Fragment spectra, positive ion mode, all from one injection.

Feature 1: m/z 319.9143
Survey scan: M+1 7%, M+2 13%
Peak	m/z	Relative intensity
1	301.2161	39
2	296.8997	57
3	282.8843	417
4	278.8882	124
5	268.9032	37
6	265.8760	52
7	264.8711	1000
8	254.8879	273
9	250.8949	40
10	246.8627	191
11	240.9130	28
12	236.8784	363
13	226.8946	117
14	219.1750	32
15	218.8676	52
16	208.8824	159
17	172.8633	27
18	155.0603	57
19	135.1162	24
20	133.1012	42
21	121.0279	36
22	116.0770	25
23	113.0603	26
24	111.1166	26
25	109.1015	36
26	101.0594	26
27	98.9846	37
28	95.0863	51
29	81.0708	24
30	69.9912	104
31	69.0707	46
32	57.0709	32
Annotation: Reads as inorganic or metal-containing ion. RT 14.4 min. CE 30.

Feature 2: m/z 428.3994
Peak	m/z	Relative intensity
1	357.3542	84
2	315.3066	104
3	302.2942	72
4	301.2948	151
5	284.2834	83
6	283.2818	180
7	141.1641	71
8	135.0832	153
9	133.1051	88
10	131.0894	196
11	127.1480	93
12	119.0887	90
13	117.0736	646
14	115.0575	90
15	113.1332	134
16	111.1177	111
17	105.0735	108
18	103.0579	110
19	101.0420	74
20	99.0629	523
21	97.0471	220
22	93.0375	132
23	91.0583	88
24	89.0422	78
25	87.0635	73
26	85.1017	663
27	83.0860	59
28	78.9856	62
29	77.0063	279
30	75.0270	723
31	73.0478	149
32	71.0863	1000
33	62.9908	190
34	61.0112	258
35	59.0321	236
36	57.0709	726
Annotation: Small ions: 141.1641 C10H21+, 113.1332 C8H17+, 111.1177 C8H15+, 85.1017 C6H13+, 83.0860 C6H11+, 71.0863 C5H11+. Formula: undetermined. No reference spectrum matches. RT 14.4 min. CE 30.

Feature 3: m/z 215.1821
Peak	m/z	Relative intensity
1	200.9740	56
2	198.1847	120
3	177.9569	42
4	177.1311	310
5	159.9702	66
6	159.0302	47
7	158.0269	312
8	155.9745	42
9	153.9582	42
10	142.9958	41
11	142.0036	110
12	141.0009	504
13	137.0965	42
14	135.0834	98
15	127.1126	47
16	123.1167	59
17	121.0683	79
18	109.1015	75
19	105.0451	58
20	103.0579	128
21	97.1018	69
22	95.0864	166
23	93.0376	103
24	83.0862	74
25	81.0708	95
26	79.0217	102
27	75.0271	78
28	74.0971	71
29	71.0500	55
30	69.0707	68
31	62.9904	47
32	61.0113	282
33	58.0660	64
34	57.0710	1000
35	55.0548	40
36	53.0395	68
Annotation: Small ions: 97.1018 C7H13+, 95.0864 C7H11+, 83.0862 C6H11+. Formula: undetermined. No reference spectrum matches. RT 14.4 min. CE 30.

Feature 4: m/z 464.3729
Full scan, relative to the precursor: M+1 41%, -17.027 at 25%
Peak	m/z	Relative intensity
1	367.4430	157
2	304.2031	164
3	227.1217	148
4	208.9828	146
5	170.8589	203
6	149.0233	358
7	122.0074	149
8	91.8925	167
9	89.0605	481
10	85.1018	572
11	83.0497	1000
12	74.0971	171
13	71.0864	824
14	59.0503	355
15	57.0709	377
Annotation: Tentative composition C28H50NO4+. RT 13.8 min. CE 30.
Fragment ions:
57.0709: C4H9+
59.0503: C3H7O+
71.0864: C5H11+
83.0497: C5H7O+
85.1018: C6H13+
149.0233: C8H5O3+

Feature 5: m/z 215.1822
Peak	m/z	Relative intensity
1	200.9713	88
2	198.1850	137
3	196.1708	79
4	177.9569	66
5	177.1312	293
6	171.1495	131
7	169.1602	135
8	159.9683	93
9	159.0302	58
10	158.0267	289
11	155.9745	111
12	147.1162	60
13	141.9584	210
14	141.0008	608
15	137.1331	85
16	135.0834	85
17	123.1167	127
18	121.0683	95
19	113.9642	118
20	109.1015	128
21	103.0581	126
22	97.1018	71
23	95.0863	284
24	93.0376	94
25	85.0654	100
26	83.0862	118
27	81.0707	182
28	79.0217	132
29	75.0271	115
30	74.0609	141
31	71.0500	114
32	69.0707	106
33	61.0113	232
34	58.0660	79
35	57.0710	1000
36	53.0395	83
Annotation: Small ions: 97.1018 C7H13+, 83.0862 C6H11+, 81.0707 C6H9+. Formula: undetermined. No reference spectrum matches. RT 13.9 min. CE 30.

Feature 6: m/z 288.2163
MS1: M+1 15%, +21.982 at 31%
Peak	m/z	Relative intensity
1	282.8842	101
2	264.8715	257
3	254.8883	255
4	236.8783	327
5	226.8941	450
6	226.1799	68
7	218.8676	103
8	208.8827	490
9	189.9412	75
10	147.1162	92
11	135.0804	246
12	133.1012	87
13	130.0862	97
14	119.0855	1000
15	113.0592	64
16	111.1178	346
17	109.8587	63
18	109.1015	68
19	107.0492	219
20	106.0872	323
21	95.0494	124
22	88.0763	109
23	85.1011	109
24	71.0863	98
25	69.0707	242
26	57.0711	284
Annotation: Tentative composition C15H30NO4+. RT 13.9 min. CE 30.
Fragment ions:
57.0711: C4H9+
69.0707: C5H9+
71.0863: C5H11+
85.1011: C6H13+
95.0494: C6H7O+
107.0492: C7H7O+
109.1015: C8H13+
111.1178: C8H15+
113.0592: C6H9O2+
119.0855: C9H11+
133.1012: C10H13+
135.0804: C9H11O+

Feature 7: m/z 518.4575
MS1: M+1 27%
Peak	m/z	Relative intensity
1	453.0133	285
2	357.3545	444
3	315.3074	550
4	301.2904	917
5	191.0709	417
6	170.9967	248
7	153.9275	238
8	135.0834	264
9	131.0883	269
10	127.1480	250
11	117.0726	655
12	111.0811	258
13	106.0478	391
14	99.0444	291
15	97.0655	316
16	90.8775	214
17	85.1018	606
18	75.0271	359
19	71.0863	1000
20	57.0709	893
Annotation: Small ions: 111.0811 C7H11O+, 99.0444 C5H7O2+, 97.0655 C6H9O+, 85.1018 C6H13+, 71.0863 C5H11+. Formula: undetermined. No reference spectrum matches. RT 14.3 min. CE 30.

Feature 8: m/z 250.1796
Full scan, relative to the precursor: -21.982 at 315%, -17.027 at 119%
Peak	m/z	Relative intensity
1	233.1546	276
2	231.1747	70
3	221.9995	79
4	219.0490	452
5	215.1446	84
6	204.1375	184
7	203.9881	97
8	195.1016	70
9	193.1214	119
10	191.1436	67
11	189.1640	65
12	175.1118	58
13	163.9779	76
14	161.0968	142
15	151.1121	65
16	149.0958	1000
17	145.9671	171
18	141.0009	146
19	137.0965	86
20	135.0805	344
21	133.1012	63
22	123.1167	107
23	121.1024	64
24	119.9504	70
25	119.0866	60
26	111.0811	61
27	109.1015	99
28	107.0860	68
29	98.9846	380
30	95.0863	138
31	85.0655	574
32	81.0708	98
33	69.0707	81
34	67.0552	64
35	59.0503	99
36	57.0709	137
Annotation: C15H24NO2+; most likely C15H20O2 as [M+NH4]+. No structure assigned. RT 14.5 min. CE 30.
Fragment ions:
57.0709: C4H9+
59.0503: C3H7O+
67.0552: C5H7+
69.0707: C5H9+
81.0708: C6H9+
85.0655: C5H9O+
95.0863: C7H11+
107.0860: C8H11+
109.1015: C8H13+
111.0811: C7H11O+
119.0866: C9H11+
121.1024: C9H13+
123.1167: C9H15+
133.1012: C10H13+
135.0805: C9H11O+
137.0965: C9H13O+
149.0958: C10H13O+
151.1121: C10H15O+ (C5H9NO lost)
161.0968: C11H13O+ (C4H11NO lost)
175.1118: C12H15O+ (C3H9NO lost)
189.1640: C14H21+ (CH3NO2 lost)
191.1436: C13H19O+ (C2H5NO lost)
215.1446: C15H19O+ (H2O + NH3 lost)
233.1546: C15H21O2+ (NH3 lost)

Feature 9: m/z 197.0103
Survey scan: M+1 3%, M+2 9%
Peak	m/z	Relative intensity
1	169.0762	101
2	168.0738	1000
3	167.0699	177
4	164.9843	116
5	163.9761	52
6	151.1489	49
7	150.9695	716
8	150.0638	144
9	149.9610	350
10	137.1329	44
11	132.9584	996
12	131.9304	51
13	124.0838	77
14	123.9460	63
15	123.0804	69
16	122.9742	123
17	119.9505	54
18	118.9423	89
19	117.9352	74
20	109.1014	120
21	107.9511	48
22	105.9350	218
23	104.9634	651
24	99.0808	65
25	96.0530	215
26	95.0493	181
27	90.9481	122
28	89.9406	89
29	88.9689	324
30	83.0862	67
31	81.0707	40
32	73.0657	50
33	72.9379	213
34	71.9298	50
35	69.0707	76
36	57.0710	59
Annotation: Reads as inorganic or metal-containing ion. RT 13.9 min. CE 30.

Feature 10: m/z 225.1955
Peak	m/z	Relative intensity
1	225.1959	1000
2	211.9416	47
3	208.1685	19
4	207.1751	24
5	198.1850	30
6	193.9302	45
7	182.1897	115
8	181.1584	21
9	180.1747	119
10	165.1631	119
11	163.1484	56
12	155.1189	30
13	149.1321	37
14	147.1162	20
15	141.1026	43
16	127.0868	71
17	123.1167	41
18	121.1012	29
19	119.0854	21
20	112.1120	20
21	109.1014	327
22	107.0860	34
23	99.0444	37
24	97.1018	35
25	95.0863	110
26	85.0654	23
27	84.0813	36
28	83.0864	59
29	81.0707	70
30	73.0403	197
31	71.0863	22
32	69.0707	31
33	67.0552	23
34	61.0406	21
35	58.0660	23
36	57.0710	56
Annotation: Tentative composition C13H25N2O+. This spectrum alone may not be enough to confirm it. RT 14.2 min. CE 30.
Fragment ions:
57.0710: C4H9+
58.0660: C3H8N+
67.0552: C5H7+
69.0707: C5H9+
71.0863: C5H11+
73.0403: C2H5N2O+
81.0707: C6H9+
83.0864: C6H11+
84.0813: C5H10N+
85.0654: C5H9O+
95.0863: C7H11+
97.1018: C7H13+
107.0860: C8H11+
109.1014: C8H13+
112.1120: C7H14N+
119.0854: C9H11+
121.1012: C9H13+
123.1167: C9H15+
127.0868: C6H11N2O+ (C7H14 lost)
141.1026: C7H13N2O+ (C6H12 lost)
149.1321: C11H17+ (C2H8N2O lost)
155.1189: C8H15N2O+ (C5H10 lost)
163.1484: C12H19+ (CH6N2O lost)
180.1747: C12H22N+ (CH3NO lost)
181.1584: C12H21O+ (CH4N2 lost)
225.1959: C13H25N2O+ (precursor)

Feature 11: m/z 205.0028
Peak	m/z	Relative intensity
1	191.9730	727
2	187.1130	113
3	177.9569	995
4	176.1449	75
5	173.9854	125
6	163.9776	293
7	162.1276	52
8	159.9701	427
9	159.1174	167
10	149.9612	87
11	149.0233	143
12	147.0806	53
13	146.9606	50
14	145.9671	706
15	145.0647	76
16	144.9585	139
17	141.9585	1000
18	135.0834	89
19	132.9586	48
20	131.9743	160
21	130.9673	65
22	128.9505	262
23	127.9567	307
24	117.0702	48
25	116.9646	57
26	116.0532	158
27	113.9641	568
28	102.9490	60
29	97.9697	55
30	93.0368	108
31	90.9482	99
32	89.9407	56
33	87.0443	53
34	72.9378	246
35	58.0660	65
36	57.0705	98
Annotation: Reads as inorganic or metal-containing ion. RT 13.9 min. CE 30.

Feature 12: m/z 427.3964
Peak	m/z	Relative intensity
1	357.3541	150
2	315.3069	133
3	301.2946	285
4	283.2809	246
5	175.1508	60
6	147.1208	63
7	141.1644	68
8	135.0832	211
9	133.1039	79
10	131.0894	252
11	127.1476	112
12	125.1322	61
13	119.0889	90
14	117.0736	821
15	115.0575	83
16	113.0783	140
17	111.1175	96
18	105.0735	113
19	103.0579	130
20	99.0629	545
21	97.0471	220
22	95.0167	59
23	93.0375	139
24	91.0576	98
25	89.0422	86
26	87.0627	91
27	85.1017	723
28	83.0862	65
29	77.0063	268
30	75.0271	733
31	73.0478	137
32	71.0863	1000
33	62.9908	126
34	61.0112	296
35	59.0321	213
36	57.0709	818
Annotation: Small ions: 141.1644 C10H21+, 111.1175 C8H15+, 85.1017 C6H13+, 83.0862 C6H11+, 71.0863 C5H11+. Formula: undetermined. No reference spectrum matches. RT 13.8 min. CE 30.

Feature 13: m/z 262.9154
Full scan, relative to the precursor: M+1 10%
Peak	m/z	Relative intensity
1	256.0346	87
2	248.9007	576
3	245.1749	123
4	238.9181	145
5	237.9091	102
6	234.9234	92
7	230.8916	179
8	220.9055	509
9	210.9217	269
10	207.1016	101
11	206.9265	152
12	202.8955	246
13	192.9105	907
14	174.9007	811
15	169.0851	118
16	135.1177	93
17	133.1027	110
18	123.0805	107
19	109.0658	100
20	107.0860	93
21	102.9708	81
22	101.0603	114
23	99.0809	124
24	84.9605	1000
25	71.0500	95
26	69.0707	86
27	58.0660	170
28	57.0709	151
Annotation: Reads as inorganic or metal-containing ion. RT 14.2 min. CE 30.

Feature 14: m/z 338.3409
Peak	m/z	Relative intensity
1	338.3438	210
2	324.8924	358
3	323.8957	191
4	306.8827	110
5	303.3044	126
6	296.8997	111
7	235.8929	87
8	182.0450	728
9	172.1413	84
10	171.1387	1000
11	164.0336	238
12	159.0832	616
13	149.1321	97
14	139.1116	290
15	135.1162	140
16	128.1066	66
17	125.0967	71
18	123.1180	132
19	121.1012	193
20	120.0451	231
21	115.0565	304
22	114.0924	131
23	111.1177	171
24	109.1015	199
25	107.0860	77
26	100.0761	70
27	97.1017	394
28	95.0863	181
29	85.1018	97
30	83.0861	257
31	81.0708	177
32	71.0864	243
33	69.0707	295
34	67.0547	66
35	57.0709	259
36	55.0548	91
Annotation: The ion is C22H44NO+. Some main peaks are unassigned, so the spectrum may be mixed. RT 14.0 min. CE 30.

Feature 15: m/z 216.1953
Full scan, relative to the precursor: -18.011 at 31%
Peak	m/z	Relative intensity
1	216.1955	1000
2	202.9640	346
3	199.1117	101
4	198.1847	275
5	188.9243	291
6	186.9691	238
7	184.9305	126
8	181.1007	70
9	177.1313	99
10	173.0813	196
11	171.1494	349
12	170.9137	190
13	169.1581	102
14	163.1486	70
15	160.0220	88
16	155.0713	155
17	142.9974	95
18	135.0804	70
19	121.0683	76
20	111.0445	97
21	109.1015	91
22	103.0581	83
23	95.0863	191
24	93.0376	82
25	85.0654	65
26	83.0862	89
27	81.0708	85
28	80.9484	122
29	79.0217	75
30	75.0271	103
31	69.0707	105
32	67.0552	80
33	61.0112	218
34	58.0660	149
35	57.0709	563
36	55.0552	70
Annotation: The ion is C12H26NO2+. RT 13.9 min. CE 30.

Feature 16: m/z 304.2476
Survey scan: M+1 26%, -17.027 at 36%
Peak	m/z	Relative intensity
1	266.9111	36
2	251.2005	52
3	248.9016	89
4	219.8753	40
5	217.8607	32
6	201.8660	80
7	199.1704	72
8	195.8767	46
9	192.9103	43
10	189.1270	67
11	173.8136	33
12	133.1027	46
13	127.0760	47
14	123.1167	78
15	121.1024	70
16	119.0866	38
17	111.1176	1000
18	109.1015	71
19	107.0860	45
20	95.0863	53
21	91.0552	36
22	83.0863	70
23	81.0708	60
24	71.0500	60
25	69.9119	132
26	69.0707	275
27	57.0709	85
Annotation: Tentatively 2,2,4-Trimethyl-1,3-pentadienol diisobutyrate, CC(C)C(=O)OCC(C)(C)C(OC(=O)C(C)C)C(C)C (C16H30O4, [M+NH4]+). Likely class: Carboxylic acids and derivatives. RT 14.5 min. CE 30.
Candidates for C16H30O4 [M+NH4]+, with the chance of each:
2,2,4-Trimethyl-1,3-pentadienol diisobutyrate, CC(C)C(=O)OCC(C)(C)C(OC(=O)C(C)C)C(C)C, p=0.58
not listed, p=0.42
Fragment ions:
57.0709: C4H9+
69.0707: C5H9+
71.0500: C4H7O+
81.0708: C6H9+
83.0863: C6H11+
95.0863: C7H11+
107.0860: C8H11+
109.1015: C8H13+
111.1176: C8H15+
121.1024: C9H13+
123.1167: C9H15+
127.0760: C7H11O2+
133.1027: C10H13+
199.1704: C12H23O2+

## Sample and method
Sample origin: Homo sapiens
Acquired on: Agilent 6545 QTOF
Sample metadata: strain: MDA-MB-231; extract: 80% methanol; material: breast cancer cells; genotype: control (empty vector); chromatography: Reversed phase; Agilent InfityLab Poroshell 120 SB-C18 (100 x 2.1mm, 2.7um)
Project: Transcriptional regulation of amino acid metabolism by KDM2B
